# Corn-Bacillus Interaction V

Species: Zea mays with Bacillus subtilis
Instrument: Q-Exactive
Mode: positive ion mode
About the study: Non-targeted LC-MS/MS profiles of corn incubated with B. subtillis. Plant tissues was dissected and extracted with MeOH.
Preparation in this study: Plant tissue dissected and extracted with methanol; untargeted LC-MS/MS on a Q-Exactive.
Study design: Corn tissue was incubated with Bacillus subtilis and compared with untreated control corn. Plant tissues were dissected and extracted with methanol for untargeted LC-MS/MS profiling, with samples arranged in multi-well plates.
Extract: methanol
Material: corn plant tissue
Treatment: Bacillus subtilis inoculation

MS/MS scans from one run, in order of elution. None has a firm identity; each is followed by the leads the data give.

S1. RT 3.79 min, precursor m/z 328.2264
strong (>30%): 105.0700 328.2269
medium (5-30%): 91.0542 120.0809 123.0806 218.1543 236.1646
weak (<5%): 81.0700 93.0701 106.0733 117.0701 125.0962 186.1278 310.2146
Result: Formula candidates: C21H30NO2+ (73% of fragment height). Top candidate: [M+H]+ of C21H29NO2. Under C21H30NO2+: main product ions: 236.1646 C14H22NO2+, 218.1543 C14H20NO+, 186.1278 C13H16N+, 125.0962 C8H13O+, 123.0806 C8H11O+, 120.0809 C8H10N+, 117.0701 C9H9+, 105.0700 C8H9+, 93.0701 C7H9+, 91.0542 C7H7+, 81.0700 C6H9+. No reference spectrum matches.

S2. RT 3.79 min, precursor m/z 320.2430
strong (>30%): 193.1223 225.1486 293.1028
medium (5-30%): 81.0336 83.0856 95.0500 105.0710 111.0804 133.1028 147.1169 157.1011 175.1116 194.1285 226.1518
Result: Ion formula probably C16H34NO5+. The call may need more than this one scan. Much of the strong signal is not assigned to this ion.

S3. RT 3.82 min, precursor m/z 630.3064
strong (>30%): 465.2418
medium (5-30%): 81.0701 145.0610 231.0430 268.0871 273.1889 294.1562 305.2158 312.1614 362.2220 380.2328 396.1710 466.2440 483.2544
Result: Low-mass fragments fit 145.0610 C5H9N2O3+, 81.0701 C6H9+. Formula: undetermined. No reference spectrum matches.

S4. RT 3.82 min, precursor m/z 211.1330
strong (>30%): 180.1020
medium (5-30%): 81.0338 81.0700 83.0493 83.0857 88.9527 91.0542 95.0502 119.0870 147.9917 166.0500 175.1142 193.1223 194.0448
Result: Likely formula C12H18O3 ([M+H]+, ion C12H19O3+). Much of the strong signal is not assigned to this ion.

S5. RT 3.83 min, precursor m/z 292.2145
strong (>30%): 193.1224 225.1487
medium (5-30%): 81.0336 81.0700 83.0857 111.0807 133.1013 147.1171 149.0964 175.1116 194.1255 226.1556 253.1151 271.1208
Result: Low-mass fragments fit 83.0857 C6H11+, 81.0700 C6H9+, 81.0336 C5H5O+. Formula: undetermined. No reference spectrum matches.

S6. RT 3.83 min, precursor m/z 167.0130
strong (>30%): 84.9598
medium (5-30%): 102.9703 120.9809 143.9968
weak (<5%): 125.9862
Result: Reads as inorganic or metal-containing ion.

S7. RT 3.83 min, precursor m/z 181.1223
strong (>30%): 181.1224 [precursor]
medium (5-30%): 95.0855 [C7H11+ loss of C4H6O2] 107.0856 [C8H11+ loss of C3H6O2] 113.9638 121.1012 [C9H13+ loss of C2H4O2] 131.9743 135.1168 [C10H15+ loss of CH2O2] 145.1012 [C11H13+ loss of 2 H2O] 159.9692 163.1119 [C11H15O+ loss of H2O]
weak (<5%): 93.0699 [C7H9+ loss of C4H8O2] 139.0753 [C8H11O2+ loss of C3H6] 140.0685 141.9586
Result: Likely formula C11H16O2 ([M+H]+, ion C11H17O2+).

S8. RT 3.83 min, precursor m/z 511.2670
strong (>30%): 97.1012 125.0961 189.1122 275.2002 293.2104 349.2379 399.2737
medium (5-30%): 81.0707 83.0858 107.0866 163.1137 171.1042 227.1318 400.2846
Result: Low-mass fragments fit 125.0961 C8H13O+, 97.1012 C7H13+, 83.0858 C6H11+. Formula: undetermined. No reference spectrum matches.

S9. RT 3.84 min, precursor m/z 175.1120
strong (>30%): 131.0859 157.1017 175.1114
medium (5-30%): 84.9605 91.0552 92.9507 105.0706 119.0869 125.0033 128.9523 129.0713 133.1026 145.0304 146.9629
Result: The ion is C12H15O+. Possibly formed in the source.

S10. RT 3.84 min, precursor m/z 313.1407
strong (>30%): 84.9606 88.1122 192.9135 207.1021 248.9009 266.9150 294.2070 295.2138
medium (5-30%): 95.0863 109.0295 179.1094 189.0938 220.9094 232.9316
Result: Ion formula probably C17H22NaO4+. This ion alone may not settle the call. Much of the strong signal is not assigned to this ion.

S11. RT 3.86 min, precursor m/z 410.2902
strong (>30%): 254.1749 [C14H24NO3+ loss of C9H16O2] 410.2901 [precursor]
medium (5-30%): 168.1019 [C9H14NO2+] 255.1781
weak (<5%): 81.0707 97.1021 180.1404 236.1677 254.1370
Result: Ion formula probably C23H40NO5+. This scan alone may not settle the call.

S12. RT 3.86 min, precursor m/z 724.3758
strong (>30%): 291.1949 [C18H27O3+] 365.2323 [C21H33O5+]
medium (5-30%): 81.0705 [C6H9+] 93.0707 [C7H9+] 107.0861 [C8H11+] 109.1019 [C8H13+] 133.1025 151.1126 [C10H15O+] 223.1362 253.1465 273.1893 285.1728 292.2029 [C18H28O3+•] 366.2362
Result: Likely formula C33H54O16 ([M+NH4]+, ion C33H58NO16+). This ion alone may not settle the call.

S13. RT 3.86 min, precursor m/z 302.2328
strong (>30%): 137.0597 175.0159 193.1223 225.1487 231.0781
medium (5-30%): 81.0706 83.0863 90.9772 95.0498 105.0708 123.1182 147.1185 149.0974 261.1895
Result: Ion formula probably C16H32NO4+. This ion alone may not settle the call. Much of the strong signal is not assigned to this ion.

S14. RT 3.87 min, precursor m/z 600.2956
strong (>30%): 282.1517 [C15H24NO2S+] 384.1714 [C18H28N2O5S+•] 453.2419 [C23H37N2O5S+ loss of C5H9NO4] 454.2448
medium (5-30%): 81.0700 [C6H9+] 168.0842 [C9H14NS+] 231.0435 270.1028 [C18H12N3+] 275.2002 [C18H27O2+] 283.1551 350.2152 [C20H32NO2S+] 368.2255 [C20H34NO3S+] 385.1765 455.2419
Result: Ion formula probably C28H46N3O9S+. This ion alone may not settle the call.

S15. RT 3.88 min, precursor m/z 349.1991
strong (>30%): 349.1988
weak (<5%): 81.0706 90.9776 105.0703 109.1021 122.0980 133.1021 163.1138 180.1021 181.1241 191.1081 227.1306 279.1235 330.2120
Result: Low-mass fragments fit 105.0703 C8H9+, 81.0706 C6H9+. Formula: undetermined. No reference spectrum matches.
